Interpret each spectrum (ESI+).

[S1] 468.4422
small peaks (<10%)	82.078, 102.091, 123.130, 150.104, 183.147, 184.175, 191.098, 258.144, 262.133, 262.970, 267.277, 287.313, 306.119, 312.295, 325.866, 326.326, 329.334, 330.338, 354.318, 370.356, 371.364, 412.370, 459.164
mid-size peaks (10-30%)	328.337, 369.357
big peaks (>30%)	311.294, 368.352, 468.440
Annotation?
[M+H]+ of C29H57NO3; a weak lead is CCCCCCCCCCCCCCCCCC(=O)OCCN1C(C)(C)CC(O)CC1(C)C or something close to it. Likely class: Fatty Acyls. (p = 0.58). Retention 355 s.
Possible structures for C29H57NO3 [M+H]+ (probability): CCCCCCCCCCCCCCCCCC(=O)OCCN1C(C)(C)CC(O)CC1(C)C: 0.58 | other: 0.42
Assigned peaks: 102.091: C5H12NO+ | 311.294: C20H39O2+ | 368.352: C23H46NO2+ | 468.440: C29H58NO3+ precursor

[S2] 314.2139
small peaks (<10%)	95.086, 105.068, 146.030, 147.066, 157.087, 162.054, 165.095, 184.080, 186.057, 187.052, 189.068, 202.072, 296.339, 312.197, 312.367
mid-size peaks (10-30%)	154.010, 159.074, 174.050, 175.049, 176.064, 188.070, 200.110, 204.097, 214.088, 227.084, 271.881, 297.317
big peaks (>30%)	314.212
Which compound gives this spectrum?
Best ion formula, uncertain: C20H28NO2+. A better scan would help confirm this. Retention 358 s.

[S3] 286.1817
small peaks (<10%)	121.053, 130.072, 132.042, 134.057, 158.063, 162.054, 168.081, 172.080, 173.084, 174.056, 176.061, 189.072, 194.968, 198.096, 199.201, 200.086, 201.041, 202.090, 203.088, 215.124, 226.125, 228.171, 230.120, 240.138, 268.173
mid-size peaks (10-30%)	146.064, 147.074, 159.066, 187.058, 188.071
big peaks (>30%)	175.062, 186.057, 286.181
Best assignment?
Ion C18H24NO2+, likely [M+H]+ of C18H23NO2; structure open. Likely class: Quinolines and derivatives. (p = 0.83). Retention 365 s.
Assigned peaks: 162.054: C9H8NO2+ | 168.081: C12H10N+ | 174.056: C10H8NO2+ | 186.057: C11H8NO2+ | 188.071: C11H10NO2+ loss of C7H14 | 226.125: C15H16NO+ loss of C3H8O | 230.120: C14H16NO2+ loss of C4H8 | 240.138: C16H18NO+ loss of C2H6O | 286.181: C18H24NO2+ precursor

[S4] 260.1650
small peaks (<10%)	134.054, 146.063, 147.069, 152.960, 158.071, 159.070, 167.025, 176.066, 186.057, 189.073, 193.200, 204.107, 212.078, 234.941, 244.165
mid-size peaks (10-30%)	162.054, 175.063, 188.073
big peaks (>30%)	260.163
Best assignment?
Ion C16H22NO2+, likely [M+H]+ of C16H21NO2; structure open. Retention 366 s.

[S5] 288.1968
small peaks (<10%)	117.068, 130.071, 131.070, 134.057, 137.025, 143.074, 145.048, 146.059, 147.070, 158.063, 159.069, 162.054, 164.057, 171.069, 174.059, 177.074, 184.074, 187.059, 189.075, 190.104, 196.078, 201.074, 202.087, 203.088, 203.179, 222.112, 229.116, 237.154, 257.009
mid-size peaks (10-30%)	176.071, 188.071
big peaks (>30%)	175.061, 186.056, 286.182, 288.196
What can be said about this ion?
Composition C18H26NO2+; not identified further. Retention 367 s.

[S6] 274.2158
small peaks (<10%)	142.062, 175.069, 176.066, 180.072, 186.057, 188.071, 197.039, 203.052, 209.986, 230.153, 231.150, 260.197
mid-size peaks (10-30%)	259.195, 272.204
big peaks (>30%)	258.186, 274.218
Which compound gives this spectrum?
Composition C18H28NO+; not identified further. A better scan would help confirm this. Retention 368 s.

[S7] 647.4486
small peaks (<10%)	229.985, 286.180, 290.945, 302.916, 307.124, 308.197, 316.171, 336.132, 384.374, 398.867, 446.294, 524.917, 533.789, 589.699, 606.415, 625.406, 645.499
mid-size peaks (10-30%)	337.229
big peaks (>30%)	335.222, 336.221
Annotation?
Best ion formula, uncertain: C36H64NaO8+. (p = 0.80). Retention 374 s.

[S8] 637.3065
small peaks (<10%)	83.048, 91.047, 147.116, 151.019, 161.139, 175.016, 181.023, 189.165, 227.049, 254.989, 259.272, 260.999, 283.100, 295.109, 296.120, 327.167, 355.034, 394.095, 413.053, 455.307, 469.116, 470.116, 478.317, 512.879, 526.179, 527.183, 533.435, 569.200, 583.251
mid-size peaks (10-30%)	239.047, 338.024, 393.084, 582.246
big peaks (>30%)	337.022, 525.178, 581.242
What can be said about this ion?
Best ion formula, uncertain: C33H51O8P2+. (p = 0.58). Retention 378 s.
Possible structures for C33H50O8P2 [M+H]+ (probability): CC(C)(C)c1ccc(OP2(=O)OCC3(CO2)COP(=O)(Oc2ccc(C(C)(C)C)cc2C(C)(C)C)OC3)c(C(C)(C)C)c1: 0.47 | other: 0.53
Assigned peaks: 147.116: C11H15+ | 189.165: C14H21+ | 393.084: C15H23O8P2+ | 469.116: C21H27O8P2+ | 525.178: C25H35O8P2+ | 581.242: C29H43O8P2+ loss of C4H8

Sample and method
Species: Pseudomonas aeruginosa
MS platform: microTOF LC
Study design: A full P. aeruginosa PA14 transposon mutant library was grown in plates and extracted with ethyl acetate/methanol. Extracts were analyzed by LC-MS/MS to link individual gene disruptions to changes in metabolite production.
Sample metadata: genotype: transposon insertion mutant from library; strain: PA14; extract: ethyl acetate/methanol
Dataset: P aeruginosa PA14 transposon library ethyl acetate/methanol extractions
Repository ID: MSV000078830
